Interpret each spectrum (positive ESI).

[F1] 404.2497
**strong (over 40%)** 87.0448 [C4H7O2+]
**medium (10 to 40%)** 89.0604 [C4H9O2+], 131.0706 [C6H11O3+], 113.0602 [C6H9O2+], 133.0862 [C6H13O3+]
**weak (up to 10%)** 175.0968 [C8H15O4+], 157.0859 [C8H13O3+], 351.2013, 95.0499, 351.1075, 117.0911, 369.1189, 219.1235, 323.1134, 99.0447, 291.0872, 305.1023, 235.0977, 177.1127, 139.0758, 323.0754, 245.1396, 263.1502, 369.0793, 97.0656
Identity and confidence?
Ion formula probably C16H38NO10+. This ion alone may not settle the call. tR 170 s.

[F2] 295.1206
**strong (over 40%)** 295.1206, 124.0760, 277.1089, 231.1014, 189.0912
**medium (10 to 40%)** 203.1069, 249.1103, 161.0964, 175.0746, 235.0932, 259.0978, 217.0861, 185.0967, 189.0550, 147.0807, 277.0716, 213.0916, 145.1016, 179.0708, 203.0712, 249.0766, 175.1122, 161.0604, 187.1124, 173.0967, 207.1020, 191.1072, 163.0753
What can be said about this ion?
Reads as calcium adduct ion (CaC12H24O4Na+). tR 175 s.

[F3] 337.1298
**strong (over 40%)** 337.1310 [precursor], 319.1221
**medium (10 to 40%)** 319.0828, 273.1114, 291.1212, 231.1035 [C14H15O3+], 168.0659, 245.1178 [C15H17O3+ (C2H4O4 lost)], 99.0446 [C5H7O2+], 301.1104, 231.0659 [C13H11O4+], 182.0820, 259.0980 [C15H15O4+ (C2H6O3 lost)], 273.0775 [C15H13O5+ (C2H8O2 lost)], 213.0918 [C14H13O2+], 217.0866 [C13H13O3+], 164.0714, 227.1072 [C15H15O2+], 277.1113, 259.0614 [C14H11O5+ (C3H10O2 lost)], 203.0713 [C12H11O3+], 301.0735, 319.1573, 187.0760 [C12H11O2+], 199.0761 [C13H11O2+], 305.1140, 255.1024 [C16H15O3+ (CH6O4 lost)], 152.0712
What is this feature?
Ion formula C17H21O7+; adduct and structure open. This scan alone may not settle the call. tR 180 s.

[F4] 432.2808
**strong (over 40%)** 89.0604 [C4H9O2+ from *CCOCCO], 133.0862 [C6H13O3+ from *CCOCCOCCO]
**medium (10 to 40%)** 177.1124 [C8H17O4+ from *CCOCCOCCOCCO], 415.2544 [C18H39O10+ (NH3 lost)]
**weak (up to 10%)** 87.0447 [C4H7O2+], 221.1381, 371.2282, 131.0706, 327.2010, 283.1755, 175.0972, 99.0445, 239.1497
Which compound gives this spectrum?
Likely Nonaethylene glycol, OCCOCCOCCOCCOCCOCCOCCOCCOCCO (C18H38O10, [M+NH4]+). tR 182 s.
Chance of each structure for C18H38O10 [M+NH4]+: Nonaethylene glycol, OCCOCCOCCOCCOCCOCCOCCOCCOCCO, p=0.88; other, p=0.12

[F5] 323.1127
**strong (over 40%)** 323.1127 [precursor], 305.1045 [C16H17O6+ (H2O lost)]
**medium (10 to 40%)** 259.0977 [C15H15O4+ (CH2O2 + H2O lost)], 231.1010, 217.0854, 277.1092 [C15H17O5+ (CH2O2 lost)], 287.1287, 305.1404, 185.0968 [C13H13O+], 175.0760 [C11H11O2+], 259.1331, 203.0708 [C12H11O3+], 189.0917 [C12H13O2+], 263.0936 [C14H15O5+ (C2H4O2 lost)], 199.0763 [C13H11O2+], 173.0968 [C12H13O+], 242.1544, 203.1069 [C13H15O2+], 245.0824 [C14H13O4+ (C2H6O3 lost)], 287.0929 [C16H15O5+ (2 H2O lost)], 213.0914 [C14H13O2+], 213.1279, 95.0496 [C6H7O+], 235.0971 [C13H15O4+ (C3H4O3 lost)], 187.1126 [C13H15O+], 215.1074 [C14H15O2+], 241.1219, 241.0878 [C15H13O3+ (CH6O4 lost)]
What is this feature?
Ion formula probably C16H19O7+. This scan alone may not settle the call. tR 183 s.

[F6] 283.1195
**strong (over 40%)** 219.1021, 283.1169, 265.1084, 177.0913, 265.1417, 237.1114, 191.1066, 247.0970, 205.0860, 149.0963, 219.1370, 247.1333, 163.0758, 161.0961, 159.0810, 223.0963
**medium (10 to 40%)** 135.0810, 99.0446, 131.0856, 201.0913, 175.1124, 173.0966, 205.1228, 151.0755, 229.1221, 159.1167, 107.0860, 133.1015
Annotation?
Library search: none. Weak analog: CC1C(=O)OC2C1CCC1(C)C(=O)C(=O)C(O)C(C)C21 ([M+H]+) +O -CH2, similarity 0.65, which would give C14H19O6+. Candidate ion formulas, none certain: C15H15N4O2+ (score 0.75, explains 70%). If right, neutral C15H14N4O2, [M+H]+. Under C15H15N4O2+: fragments: 265.1084 C15H13N4O+, 201.0913 C13H13O2+, 177.0913 C11H13O2+, 173.0966 C12H13O+, 163.0758 C10H11O2+, 161.0961 C11H13O+, 159.1167 C12H15+, 159.0810 C11H11O+, 151.0755 C9H11O2+, 135.0810 C9H11O+, 131.0856 C10H11+, 107.0860 C8H11+, 99.0446 C5H7O2+. tR 184 s.

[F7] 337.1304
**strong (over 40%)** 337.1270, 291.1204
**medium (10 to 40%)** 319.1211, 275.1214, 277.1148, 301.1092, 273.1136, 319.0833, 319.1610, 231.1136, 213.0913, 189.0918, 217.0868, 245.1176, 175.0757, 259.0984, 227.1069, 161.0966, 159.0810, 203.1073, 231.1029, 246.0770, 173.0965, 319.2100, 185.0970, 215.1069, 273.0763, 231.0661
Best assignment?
Reads as calcium adduct ion (CaC14H26O5Na+). tR 188 s.

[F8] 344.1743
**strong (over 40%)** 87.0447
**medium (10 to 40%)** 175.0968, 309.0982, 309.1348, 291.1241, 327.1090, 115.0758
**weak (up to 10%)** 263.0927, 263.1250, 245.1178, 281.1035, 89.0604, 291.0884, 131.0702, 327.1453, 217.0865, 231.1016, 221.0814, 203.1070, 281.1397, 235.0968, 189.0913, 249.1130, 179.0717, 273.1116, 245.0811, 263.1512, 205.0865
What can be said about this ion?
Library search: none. Candidate ion formulas, none certain: C15H27N3O4P+ (score 0.20, explains 57%). Low-mass fragments fit 89.0604 C4H9O2+, 87.0447 C4H7O2+. tR 188 s.

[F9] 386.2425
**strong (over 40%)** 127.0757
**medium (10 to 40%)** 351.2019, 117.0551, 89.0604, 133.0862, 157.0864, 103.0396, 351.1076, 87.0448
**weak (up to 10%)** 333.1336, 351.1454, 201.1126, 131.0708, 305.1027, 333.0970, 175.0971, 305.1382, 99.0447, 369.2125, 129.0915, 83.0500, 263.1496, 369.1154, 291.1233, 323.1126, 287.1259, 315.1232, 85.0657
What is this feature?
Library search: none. No formula scored well. Low-mass fragments fit 117.0551 C5H9O3+, 103.0396 C4H7O3+, 99.0447 C5H7O2+, 89.0604 C4H9O2+, 87.0448 C4H7O2+. Often a marker: 89.0604 (polyethylene glycol unit); isomers are possible. tR 193 s.

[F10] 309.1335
**strong (over 40%)** 169.0763, 309.1317 [precursor], 291.1241 [C16H19O5+ (H2O lost)], 87.0449 [C4H7O2+], 203.1066 [C13H15O2+], 245.1169 [C15H17O3+ (CH2O2 + H2O lost)], 273.1128 [C16H17O4+ (2 H2O lost)], 231.1018 [C14H15O3+ (C2H6O3 lost)], 189.0912 [C12H13O2+], 249.1120 [C14H17O4+ (C2H4O2 lost)]
**medium (10 to 40%)** 263.1279 [C15H19O4+ (CH2O2 lost)], 203.0700 [C12H11O3+], 175.0757 [C11H11O2+], 89.0605 [C4H9O2+], 217.0852, 217.1223 [C14H17O2+ (C2H4O4 lost)], 199.1127 [C14H15O+], 161.0961 [C11H13O+], 245.0803, 249.0755 [C13H13O5+ (C3H8O lost)], 291.0895, 175.1122 [C12H15O+], 227.1067 [C15H15O2+ (CH6O4 lost)], 163.0978 [C7H15O4+], 231.0650 [C13H11O4+ (C3H10O2 lost)], 173.0965 [C12H13O+], 221.0815 [C12H13O4+ (C4H8O2 lost)], 135.0809 [C9H11O+]
Best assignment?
Ion formula C16H21O6+; adduct and structure open. tR 193 s.

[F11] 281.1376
**strong (over 40%)** 281.1391 [precursor], 263.1279 [C15H19O4+ (H2O lost)], 217.1225 [C14H17O2+ (CH2O2 + H2O lost)], 245.1174 [C15H17O3+ (2 H2O lost)], 175.1121 [C12H15O+], 263.0905, 175.0757 [C11H11O2+], 203.1073 [C13H15O2+ (C2H6O3 lost)], 235.1324, 235.0961, 217.0866 [C13H13O3+ (C2H8O2 lost)], 147.0810 [C10H11O+], 221.0811 [C12H13O4+ (C3H8O lost)], 161.0963 [C11H13O+], 189.0913 [C12H13O2+ (C3H8O3 lost)], 119.0859 [C9H11+], 199.1118 [C14H15O+ (CH6O4 lost)]
**medium (10 to 40%)** 189.1275 [C13H17O+ (C2H4O4 lost)], 177.0914 [C11H13O2+], 221.1166, 145.1011 [C11H13+], 193.0862 [C11H13O3+ (C4H8O2 lost)], 203.0702 [C12H11O3+ (C3H10O2 lost)], 135.0806 [C9H11O+], 133.1013 [C10H13+], 157.1013 [C12H13+], 171.1170 [C13H15+], 173.0964 [C12H13O+]
Annotation?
C15H21O5+; most likely C15H20O5 as [M+H]+. No structure assigned. tR 194 s.

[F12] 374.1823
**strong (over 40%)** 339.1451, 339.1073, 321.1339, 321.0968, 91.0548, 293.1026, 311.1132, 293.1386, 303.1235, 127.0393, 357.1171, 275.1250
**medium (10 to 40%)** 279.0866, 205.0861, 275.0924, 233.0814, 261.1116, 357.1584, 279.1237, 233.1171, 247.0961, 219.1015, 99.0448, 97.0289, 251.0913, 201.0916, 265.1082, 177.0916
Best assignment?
Reads as metal adduct ion. tR 194 s.

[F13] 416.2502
**strong (over 40%)** 117.0551 [C5H9O3+], 89.0604 [C4H9O2+], 133.0862 [C6H13O3+]
**medium (10 to 40%)** 399.2642, 99.0810 [C6H11O+], 177.1124 [C8H17O4+]
**weak (up to 10%)** 161.0812 [C7H13O4+], 87.0447 [C4H7O2+], 381.1153, 363.1449, 317.1388, 381.1601, 283.1757 [C12H27O7+], 335.1119, 363.1065, 335.1498, 99.0447 [C5H7O2+], 321.0971, 399.2205, 303.1233, 353.1230, 345.1339, 81.0706, 289.1071, 247.0974, 303.0873, 317.1021, 271.1338
Identity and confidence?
Tentatively COC(=O)COCCOCCOCCOCCOCCOCCOCCO or a related isomer (C17H34O10, [M+NH4]+). Class: Carboxylic acids and derivatives. tR 195 s.
Chance of each structure for C17H34O10 [M+NH4]+: COC(=O)COCCOCCOCCOCCOCCOCCOCCO, p=0.38; other, p=0.62

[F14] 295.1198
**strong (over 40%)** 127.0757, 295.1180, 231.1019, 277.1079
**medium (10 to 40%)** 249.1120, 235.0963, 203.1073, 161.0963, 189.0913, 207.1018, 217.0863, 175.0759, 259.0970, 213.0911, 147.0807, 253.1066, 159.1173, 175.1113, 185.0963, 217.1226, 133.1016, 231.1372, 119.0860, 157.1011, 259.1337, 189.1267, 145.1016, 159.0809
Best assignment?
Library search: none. No formula scored well. Low-mass fragments fit 159.1173 C12H15+, 157.1011 C12H13+, 145.1016 C11H13+, 133.1016 C10H13+, 119.0860 C9H11+. tR 196 s.

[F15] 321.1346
**strong (over 40%)** 321.1342 [precursor], 257.1182 [C16H17O3+ (CH2O2 + H2O lost)], 303.1252 [C17H19O5+ (H2O lost)]
**medium (10 to 40%)** 215.1073 [C14H15O2+], 243.1014 [C15H15O3+ (C2H6O3 lost)], 275.1286 [C16H19O4+ (CH2O2 lost)], 303.0891, 229.0855, 173.0966 [C12H13O+], 201.0916 [C13H13O2+], 261.1134 [C15H17O4+ (C2H4O2 lost)], 139.0753 [C8H11O2+], 229.1220, 303.1622, 187.1126 [C13H15O+], 275.0925 [C15H15O5+ (C2H6O lost)], 189.0916 [C12H13O2+], 285.1140 [C17H17O4+ (2 H2O lost)], 261.0775 [C14H13O5+ (C3H8O lost)], 187.0754 [C12H11O2+], 215.0711 [C13H11O3+], 145.1017 [C11H13+], 91.0549 [C7H7+], 257.0820 [C15H13O4+ (C2H8O2 lost)], 247.0978 [C14H15O4+ (C3H6O2 lost)], 197.0967 [C14H13O+], 159.0809 [C11H11O+], 239.0711 [C15H11O3+ (C2H10O3 lost)]
Best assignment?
C17H21O6+; most likely C17H20O6 as [M+H]+. No structure assigned. tR 198 s.

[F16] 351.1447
**strong (over 40%)** 351.1448 [precursor], 333.1356 [C18H21O6+ (H2O lost)]
**medium (10 to 40%)** 287.1295 [C17H19O4+ (CH2O2 + H2O lost)], 315.1242 [C18H19O5+ (2 H2O lost)], 269.1182 [C17H17O3+ (CH6O4 lost)], 189.0910 [C12H13O2+], 245.1173 [C15H17O3+], 305.1406 [C17H21O5+ (CH2O2 lost)], 333.0984, 273.1137 [C16H17O4+ (C2H6O3 lost)], 227.1068 [C15H15O2+], 217.0849, 245.0804, 215.1081 [C14H15O2+], 231.1026 [C14H15O3+], 185.0973 [C13H13O+], 199.1131 [C14H15O+], 249.0768 [C13H13O5+], 149.0607 [C9H9O2+], 291.0877 [C15H15O6+ (C3H8O lost)], 241.0876 [C15H13O3+], 287.0933 [C16H15O5+ (C2H8O2 lost)], 201.0922 [C13H13O2+], 173.0974 [C12H13O+], 305.1037 [C16H17O6+ (C2H6O lost)], 109.0660 [C7H9O+], 241.1242 [C16H17O2+], 175.0762 [C11H11O2+]
Which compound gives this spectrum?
C18H23O7+; most likely C18H22O7 as [M+H]+. No structure assigned. tR 200 s.
Chance of each structure for C18H22O7 [M+H]+: CCc1oc(=O)cc2c1CC1OC(=O)C3(C)C(O)C(O)C(O)C2(C)C13, p=0.07; CC1C(=O)OC2CC34C5CC(C(C)(C)C)C3C(=O)OC4(C(=O)O5)C21O, p=0.05; CC(C)c1oc(=O)cc2c1C(O)C1OC(=O)C3CC(O)C(O)C2(C)C31, p=0.04; other, p=0.84

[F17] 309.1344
**strong (over 40%)** 309.1345 [precursor], 291.1242 [C16H19O5+ (H2O lost)], 245.1176 [C15H17O3+ (CH2O2 + H2O lost)], 263.1272, 203.1070 [C13H15O2+], 273.1129 [C16H17O4+ (2 H2O lost)], 231.1013 [C14H15O3+ (C2H6O3 lost)], 117.0551 [C5H9O3+], 189.0915 [C12H13O2+]
**medium (10 to 40%)** 161.0964 [C11H13O+], 227.1066 [C15H15O2+ (CH6O4 lost)], 249.1117, 127.0759 [C7H11O2+], 175.1120 [C12H15O+], 185.0966 [C13H13O+], 249.0757 [C13H13O5+ (C3H8O lost)], 263.0923 [C14H15O5+ (C2H6O lost)], 217.1218, 175.0760 [C11H11O2+], 217.0863 [C13H13O3+ (C3H8O3 lost)], 177.0915 [C11H13O2+], 157.1009 [C12H13+], 231.0658 [C13H11O4+ (C3H10O2 lost)], 203.0702 [C12H11O3+], 199.1123 [C14H15O+], 245.0813 [C14H13O4+ (C2H8O2 lost)], 119.0856 [C9H11+], 189.0549 [C11H9O3+]
Identity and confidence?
C16H21O6+; most likely C16H20O6 as [M+H]+. No structure assigned. tR 200 s.

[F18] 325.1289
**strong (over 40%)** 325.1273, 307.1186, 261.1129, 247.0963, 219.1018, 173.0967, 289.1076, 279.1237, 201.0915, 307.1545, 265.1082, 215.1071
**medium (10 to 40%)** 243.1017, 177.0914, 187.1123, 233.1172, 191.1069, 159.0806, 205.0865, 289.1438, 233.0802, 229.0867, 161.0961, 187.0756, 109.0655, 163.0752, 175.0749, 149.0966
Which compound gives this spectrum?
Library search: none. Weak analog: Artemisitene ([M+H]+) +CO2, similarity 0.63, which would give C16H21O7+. Candidate ion formulas, none certain: C16H21O7+ (score 0.89, explains 87%); C17H17N4O3+ (score 0.10, explains 85%). If right, neutral C16H20O7, [M+H]+. Under C16H21O7+: main product ions: 307.1186 C16H19O6+, 289.1076 C16H17O5+, 279.1237 C15H19O5+, 265.1082 C14H17O5+, 261.1129 C15H17O4+, 247.0963 C14H15O4+, 243.1017 C15H15O3+, 233.1172 C14H17O3+, 229.0867 C14H13O3+, 219.1018 C13H15O3+, 215.1071 C14H15O2+, 205.0865 C12H13O3+, 201.0915 C13H13O2+, 191.1069 C12H15O2+, 187.1123 C13H15O+, 187.0756 C12H11O2+, 177.0914 C11H13O2+, 173.0967 C12H13O+, 163.0752 C10H11O2+, 161.0961 C11H13O+, 159.0806 C11H11O+, 149.0966 C10H13O+, 109.0655 C7H9O+. Neutral losses: H2O to 307.1186, 2 H2O to 289.1076, CH2O2 to 279.1237, CH2O2 + H2O to 261.1129. tR 204 s.

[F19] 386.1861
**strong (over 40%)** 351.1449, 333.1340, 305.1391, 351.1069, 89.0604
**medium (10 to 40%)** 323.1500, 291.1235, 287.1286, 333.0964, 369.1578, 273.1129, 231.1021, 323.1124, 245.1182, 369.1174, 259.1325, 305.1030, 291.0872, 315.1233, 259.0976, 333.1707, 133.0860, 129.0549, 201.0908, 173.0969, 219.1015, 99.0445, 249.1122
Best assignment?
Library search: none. No formula scored well. Low-mass fragments fit 99.0445 C5H7O2+, 89.0604 C4H9O2+. Often a marker: 89.0604 (polyethylene glycol unit); isomers are possible. tR 206 s.

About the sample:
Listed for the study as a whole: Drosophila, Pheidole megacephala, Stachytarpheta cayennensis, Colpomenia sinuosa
Mass spectrometer: Q Exactive
Sample: method: C18 reverse phase, positive mode, Q Exactive; material: seawater dissolved organic matter; latitude and longitude as deposited: 21.59 N, 157.96 W; extract: methanol (100%)
Study: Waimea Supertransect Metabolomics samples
